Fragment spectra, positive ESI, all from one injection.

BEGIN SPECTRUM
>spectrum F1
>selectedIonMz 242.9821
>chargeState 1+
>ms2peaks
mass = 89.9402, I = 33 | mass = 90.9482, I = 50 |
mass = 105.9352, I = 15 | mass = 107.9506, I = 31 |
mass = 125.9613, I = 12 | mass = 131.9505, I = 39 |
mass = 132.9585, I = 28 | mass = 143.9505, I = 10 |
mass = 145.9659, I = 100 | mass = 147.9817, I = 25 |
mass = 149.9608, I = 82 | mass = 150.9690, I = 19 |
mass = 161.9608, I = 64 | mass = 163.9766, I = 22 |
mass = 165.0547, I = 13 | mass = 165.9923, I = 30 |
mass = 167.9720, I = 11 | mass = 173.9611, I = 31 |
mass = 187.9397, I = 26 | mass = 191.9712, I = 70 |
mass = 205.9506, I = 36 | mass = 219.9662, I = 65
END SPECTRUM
Reads as inorganic or metal-containing ion. Confidence 0.80. RT = 1.9 min

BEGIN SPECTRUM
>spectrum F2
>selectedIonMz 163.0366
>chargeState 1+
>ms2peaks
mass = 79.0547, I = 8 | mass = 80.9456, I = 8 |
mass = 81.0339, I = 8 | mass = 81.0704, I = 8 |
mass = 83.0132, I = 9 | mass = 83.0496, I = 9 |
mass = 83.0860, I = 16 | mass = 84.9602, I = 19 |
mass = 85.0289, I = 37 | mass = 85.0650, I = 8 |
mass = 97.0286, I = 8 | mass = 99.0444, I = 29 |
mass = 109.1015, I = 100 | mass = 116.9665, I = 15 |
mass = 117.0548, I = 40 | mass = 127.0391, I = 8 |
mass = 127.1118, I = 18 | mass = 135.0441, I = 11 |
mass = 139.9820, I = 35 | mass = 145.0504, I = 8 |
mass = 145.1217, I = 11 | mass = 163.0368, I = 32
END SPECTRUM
Fragments with one fitting formula: 127.0391 C6H7O3+, 99.0444 C5H7O2+, 97.0286 C5H5O2+, 85.0289 C4H5O2+, 83.0496 C5H7O+, 83.0132 C4H3O2+, 81.0339 C5H5O+, 79.0547 C6H7+. Formula: undetermined. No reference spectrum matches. RT = 2.1 min

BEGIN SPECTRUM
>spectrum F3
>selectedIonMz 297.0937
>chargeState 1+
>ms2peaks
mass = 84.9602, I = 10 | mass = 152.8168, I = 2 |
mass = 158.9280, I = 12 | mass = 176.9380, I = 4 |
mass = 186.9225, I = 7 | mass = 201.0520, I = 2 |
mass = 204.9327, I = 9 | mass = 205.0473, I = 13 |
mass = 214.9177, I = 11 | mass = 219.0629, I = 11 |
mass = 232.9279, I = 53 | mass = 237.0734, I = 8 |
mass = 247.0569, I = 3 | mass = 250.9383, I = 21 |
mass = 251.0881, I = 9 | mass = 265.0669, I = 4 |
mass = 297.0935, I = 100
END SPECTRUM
C12H18NaO7+; most likely C12H18O7 as [M+Na]+. No structure assigned. RT = 2.1 min

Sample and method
Sample origin: Stachytarpheta cayennensis
Mass spectrometer: Q Exactive
Sample: latitude and longitude as deposited: 21.64 N, 158.05 W; extract: methanol-water (4:1); method: C18 reverse phase, positive mode, Q Exactive; material: plant
Title: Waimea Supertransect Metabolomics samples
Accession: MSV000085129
